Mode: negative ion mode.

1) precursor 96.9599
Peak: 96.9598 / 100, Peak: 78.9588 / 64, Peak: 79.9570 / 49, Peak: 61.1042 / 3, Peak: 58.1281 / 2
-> Reads as inorganic or metal-containing ion. A better scan would help confirm this. Confidence 0.78. Observed at 2.4 min. CE 35.

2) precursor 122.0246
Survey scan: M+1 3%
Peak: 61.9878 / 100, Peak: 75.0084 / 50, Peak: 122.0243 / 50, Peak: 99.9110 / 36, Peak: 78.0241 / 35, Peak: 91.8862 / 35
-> Reads as inorganic or metal-containing ion. Confidence 0.65. Observed at 2.4 min. CE 35.

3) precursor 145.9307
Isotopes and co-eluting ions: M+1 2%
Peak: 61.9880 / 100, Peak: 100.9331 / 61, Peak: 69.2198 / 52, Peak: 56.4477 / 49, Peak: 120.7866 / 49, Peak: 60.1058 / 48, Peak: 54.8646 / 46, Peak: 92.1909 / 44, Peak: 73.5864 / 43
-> Reads as inorganic or metal-containing ion. A better scan would help confirm this. Confidence 0.78. Observed at 2.4 min. CE 35.

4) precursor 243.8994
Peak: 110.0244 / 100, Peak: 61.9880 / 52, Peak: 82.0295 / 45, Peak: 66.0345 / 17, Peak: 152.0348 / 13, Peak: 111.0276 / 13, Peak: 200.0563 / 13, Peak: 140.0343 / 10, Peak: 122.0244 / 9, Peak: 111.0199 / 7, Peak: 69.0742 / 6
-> Reads as inorganic or metal-containing ion. A better scan would help confirm this. Confidence 0.78. The spectrum may be mixed. Observed at 2.4 min. CE 35.

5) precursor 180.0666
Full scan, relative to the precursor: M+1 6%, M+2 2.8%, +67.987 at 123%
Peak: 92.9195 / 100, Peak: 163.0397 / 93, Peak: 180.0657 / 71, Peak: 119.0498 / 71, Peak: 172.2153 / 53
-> Neutral losses: NH3 to 163.0397. Ion formula C9H10NO3-; adduct and structure open. Confidence 0.92. Observed at 2.4 min. CE 35.

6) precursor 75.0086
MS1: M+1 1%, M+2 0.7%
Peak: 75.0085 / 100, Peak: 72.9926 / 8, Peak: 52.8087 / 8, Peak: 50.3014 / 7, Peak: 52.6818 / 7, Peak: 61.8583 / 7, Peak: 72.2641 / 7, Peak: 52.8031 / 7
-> Ion formula C2H3O3-; adduct and structure open. A better scan would help confirm this. Observed at 2.4 min. CE 35.

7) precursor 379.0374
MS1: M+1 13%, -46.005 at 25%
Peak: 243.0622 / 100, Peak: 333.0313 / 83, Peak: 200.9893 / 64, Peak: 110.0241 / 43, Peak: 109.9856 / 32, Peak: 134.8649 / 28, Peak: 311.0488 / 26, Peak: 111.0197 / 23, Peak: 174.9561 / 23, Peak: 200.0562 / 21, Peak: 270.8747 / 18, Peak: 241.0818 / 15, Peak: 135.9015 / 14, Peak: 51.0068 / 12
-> Neutral losses: CH2O2 to 333.0313. Formula candidates: C13H16ClN2O7S- (66% of fragment height). Observed at 2.5 min. CE 35.

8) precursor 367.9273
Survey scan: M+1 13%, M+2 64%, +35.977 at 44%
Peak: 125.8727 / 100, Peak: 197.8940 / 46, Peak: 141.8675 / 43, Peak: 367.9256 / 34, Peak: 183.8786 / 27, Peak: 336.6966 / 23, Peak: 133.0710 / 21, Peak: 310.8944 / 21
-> Reads as inorganic or metal-containing ion. Confidence 0.80. Observed at 2.5 min. CE 35.

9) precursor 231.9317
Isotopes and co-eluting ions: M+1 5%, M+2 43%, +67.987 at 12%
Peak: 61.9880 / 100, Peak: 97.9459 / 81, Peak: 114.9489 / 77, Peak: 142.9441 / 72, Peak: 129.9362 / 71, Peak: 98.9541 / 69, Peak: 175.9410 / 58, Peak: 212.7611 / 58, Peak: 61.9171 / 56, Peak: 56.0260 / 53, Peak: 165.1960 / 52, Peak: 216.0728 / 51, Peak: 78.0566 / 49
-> Reads as inorganic or metal-containing ion. Confidence 0.65. Observed at 2.5 min. CE 35.

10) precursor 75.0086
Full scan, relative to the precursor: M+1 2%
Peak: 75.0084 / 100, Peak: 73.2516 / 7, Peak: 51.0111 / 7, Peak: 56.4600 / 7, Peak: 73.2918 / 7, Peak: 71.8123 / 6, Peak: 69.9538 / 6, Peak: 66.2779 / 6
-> Ion formula C2H3O3-; adduct and structure open. A better scan would help confirm this. Observed at 2.5 min. CE 35.

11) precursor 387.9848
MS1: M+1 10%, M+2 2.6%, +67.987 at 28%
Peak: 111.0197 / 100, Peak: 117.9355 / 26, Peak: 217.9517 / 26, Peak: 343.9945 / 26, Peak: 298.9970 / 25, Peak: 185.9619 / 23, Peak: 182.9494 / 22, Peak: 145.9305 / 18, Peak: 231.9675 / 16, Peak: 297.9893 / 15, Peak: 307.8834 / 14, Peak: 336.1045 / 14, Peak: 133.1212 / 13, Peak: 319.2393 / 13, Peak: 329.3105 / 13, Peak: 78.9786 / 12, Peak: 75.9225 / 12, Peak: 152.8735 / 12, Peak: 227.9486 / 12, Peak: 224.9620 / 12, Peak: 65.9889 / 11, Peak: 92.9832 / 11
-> Reads as inorganic or metal-containing ion. Confidence 0.80. Observed at 2.5 min. CE 35.

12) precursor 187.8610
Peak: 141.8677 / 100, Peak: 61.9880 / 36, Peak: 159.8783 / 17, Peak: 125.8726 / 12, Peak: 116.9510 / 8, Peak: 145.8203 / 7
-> Reads as inorganic or metal-containing ion. A better scan would help confirm this. Confidence 0.78. Observed at 2.6 min. CE 35.

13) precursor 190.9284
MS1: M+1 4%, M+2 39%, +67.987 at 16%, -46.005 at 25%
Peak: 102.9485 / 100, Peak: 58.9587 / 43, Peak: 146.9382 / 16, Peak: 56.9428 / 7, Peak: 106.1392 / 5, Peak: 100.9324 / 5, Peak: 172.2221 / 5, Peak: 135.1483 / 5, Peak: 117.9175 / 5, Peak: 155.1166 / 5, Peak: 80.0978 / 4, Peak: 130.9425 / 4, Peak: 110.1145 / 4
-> Reads as inorganic or metal-containing ion. Confidence 0.80. Observed at 2.6 min. CE 35.

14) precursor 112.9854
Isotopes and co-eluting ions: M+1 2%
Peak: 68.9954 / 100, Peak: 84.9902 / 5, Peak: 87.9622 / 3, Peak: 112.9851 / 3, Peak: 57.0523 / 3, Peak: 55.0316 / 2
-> Neutral losses: CO2 to 68.9954. Likely Trifluoroacetic acid, O=C(O)C(F)(F)F (C2HF3O2, [M-H]-). A better scan would help confirm this. Confidence 0.77. Observed at 2.6 min. CE 35.
Ranked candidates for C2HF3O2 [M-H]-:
- 77% Trifluoroacetic acid, O=C(O)C(F)(F)F
- 23% something else

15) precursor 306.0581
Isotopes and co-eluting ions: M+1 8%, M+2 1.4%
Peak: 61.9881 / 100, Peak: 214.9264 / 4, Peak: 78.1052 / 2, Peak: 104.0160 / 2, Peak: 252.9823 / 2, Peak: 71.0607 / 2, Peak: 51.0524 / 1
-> Formula candidates: C9H12N3O9- (55% of fragment height). Observed at 2.6 min. CE 35.

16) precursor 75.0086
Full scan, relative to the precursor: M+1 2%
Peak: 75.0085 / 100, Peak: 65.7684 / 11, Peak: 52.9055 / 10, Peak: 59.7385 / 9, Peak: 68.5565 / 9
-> Ion formula C2H3O3-; adduct and structure open. A better scan would help confirm this. Observed at 2.6 min. CE 35.

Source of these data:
Sample origin: Vibrio cholerae
Acquired on: Thermo Fusion Orbitrap
Strain: N16961 background
Material: bacterial cells
Method: rp neg
Sample: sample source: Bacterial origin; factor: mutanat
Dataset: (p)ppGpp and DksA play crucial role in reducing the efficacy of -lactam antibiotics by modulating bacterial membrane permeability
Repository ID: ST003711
